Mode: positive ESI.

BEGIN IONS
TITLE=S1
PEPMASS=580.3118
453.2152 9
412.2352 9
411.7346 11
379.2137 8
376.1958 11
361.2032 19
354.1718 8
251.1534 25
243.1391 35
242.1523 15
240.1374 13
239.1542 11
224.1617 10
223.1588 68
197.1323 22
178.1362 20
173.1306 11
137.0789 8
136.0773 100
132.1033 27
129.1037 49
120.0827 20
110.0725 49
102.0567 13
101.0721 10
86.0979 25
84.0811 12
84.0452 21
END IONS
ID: Low-mass fragments fit 84.0811 C5H10N+, 84.0452 C4H6NO+. Commonly read as 84.0452 (glutamate or glutamine fragment), though other structures fit. Retention 3.7 min.

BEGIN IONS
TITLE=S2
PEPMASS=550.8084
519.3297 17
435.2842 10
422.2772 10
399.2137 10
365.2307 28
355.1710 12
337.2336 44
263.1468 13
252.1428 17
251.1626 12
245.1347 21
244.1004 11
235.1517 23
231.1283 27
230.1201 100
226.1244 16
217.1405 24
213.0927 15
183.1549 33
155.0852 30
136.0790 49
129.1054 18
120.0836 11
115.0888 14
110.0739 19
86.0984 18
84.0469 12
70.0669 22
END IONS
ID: Low-mass fragments fit 155.0852 C12H11+. Retention 3.8 min.

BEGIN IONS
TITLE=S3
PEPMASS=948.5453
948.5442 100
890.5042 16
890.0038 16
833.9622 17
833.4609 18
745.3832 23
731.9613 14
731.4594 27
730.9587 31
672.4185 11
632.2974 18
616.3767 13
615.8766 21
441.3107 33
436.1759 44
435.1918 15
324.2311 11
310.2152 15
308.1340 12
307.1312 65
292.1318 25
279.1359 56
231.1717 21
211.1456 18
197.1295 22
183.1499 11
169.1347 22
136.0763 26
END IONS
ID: Low-mass fragments fit 169.1347 C9H17N2O+, 136.0763 C8H10NO+. Commonly read as 136.0763 (tyrosine immonium), though other structures fit. Retention 4.5 min.

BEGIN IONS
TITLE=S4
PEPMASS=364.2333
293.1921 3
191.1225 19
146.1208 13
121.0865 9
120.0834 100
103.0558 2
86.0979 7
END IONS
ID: Candidate ion formulas, none certain: C21H34NO2S+ (score 0.09, explains 44%). Retention 3.8 min.

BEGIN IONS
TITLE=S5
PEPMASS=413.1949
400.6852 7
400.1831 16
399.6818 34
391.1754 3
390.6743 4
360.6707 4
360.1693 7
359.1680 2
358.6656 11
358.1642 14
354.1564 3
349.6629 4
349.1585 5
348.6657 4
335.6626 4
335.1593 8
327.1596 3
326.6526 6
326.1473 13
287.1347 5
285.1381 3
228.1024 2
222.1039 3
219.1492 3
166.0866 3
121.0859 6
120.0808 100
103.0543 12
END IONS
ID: Low-mass fragments fit 103.0543 C8H7+. Retention 4.7 min.

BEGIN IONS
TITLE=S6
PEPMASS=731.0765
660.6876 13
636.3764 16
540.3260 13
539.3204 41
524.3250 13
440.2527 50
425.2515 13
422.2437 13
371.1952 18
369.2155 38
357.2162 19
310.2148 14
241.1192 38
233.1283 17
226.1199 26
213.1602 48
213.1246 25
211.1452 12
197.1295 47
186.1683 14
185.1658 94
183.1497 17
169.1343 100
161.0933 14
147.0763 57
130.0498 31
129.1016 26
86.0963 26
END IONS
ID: Low-mass fragments fit 169.1343 C9H17N2O+, 147.0763 C5H11N2O3+, 130.0498 C5H8NO3+. Retention 3.6 min.

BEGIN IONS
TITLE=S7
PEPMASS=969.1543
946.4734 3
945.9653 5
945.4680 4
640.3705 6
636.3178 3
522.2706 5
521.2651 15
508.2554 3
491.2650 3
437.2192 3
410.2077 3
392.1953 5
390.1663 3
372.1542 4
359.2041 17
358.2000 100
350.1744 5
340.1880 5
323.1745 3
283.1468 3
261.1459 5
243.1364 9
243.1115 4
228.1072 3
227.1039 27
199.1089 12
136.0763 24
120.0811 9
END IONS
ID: Low-mass fragments fit 136.0763 C8H10NO+. Commonly read as 136.0763 (tyrosine immonium), though other structures fit. Retention 4.2 min.

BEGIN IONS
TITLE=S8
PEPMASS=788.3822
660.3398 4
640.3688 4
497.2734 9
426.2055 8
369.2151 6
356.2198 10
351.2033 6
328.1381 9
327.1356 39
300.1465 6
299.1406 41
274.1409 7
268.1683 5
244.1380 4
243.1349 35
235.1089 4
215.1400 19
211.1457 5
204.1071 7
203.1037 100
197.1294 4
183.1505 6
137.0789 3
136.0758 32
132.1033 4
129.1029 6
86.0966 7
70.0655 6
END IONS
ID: Low-mass fragments fit 129.1029 C6H13N2O+, 86.0966 C5H12N+, 70.0655 C4H8N+. Retention 3.5 min.

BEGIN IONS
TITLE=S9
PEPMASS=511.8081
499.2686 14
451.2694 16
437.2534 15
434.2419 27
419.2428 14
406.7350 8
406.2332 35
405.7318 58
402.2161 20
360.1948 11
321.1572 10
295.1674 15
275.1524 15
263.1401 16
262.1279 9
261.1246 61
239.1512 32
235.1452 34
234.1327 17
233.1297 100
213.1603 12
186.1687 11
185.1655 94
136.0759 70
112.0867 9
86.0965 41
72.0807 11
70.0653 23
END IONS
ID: Low-mass fragments fit 86.0965 C5H12N+, 72.0807 C4H10N+, 70.0653 C4H8N+. Commonly read as 86.0965 (leucine or isoleucine immonium), 70.0653 (proline immonium), though other structures fit. Retention 3.7 min.

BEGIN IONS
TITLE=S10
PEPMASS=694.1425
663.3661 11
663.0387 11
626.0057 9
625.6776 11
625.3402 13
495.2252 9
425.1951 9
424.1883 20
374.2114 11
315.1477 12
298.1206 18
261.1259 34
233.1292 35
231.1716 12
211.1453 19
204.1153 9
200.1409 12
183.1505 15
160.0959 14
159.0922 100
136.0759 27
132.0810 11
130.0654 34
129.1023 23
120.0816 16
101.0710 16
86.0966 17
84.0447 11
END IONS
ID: Low-mass fragments fit 130.0654 C9H8N+, 101.0710 C4H9N2O+, 86.0966 C5H12N+. Commonly read as 130.0654 (indole methylene), 86.0966 (leucine or isoleucine immonium), though other structures fit. Retention 4.2 min.

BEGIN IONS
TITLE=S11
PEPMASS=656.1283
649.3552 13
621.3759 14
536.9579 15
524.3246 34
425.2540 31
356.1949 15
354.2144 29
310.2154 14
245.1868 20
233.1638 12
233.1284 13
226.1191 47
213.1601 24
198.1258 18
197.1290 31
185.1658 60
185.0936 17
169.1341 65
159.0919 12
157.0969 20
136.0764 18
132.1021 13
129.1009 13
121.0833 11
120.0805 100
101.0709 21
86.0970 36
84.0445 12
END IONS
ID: Low-mass fragments fit 169.1341 C9H17N2O+, 101.0709 C4H9N2O+, 86.0970 C5H12N+. Commonly read as 86.0970 (leucine or isoleucine immonium), though other structures fit. Retention 4.3 min.

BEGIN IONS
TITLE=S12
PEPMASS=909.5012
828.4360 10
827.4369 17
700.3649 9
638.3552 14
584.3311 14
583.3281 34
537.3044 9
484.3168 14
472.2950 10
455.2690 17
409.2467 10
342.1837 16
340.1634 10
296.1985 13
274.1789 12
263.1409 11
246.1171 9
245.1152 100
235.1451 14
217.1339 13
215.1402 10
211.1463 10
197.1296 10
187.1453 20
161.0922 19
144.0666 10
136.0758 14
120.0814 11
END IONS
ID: Low-mass fragments fit 161.0922 C6H13N2O3+, 144.0666 C6H10NO3+. Retention 4.6 min.

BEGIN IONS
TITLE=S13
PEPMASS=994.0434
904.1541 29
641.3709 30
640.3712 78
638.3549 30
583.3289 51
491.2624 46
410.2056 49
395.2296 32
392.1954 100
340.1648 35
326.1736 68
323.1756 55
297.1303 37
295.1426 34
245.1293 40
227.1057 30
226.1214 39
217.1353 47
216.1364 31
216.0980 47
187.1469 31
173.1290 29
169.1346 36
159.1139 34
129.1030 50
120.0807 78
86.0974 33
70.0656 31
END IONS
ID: Low-mass fragments fit 169.1346 C9H17N2O+, 129.1030 C6H13N2O+, 86.0974 C5H12N+. Commonly read as 86.0974 (leucine or isoleucine immonium), though other structures fit. Retention 5.1 min.

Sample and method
Species: Mus musculus
Instrument: impact
Method: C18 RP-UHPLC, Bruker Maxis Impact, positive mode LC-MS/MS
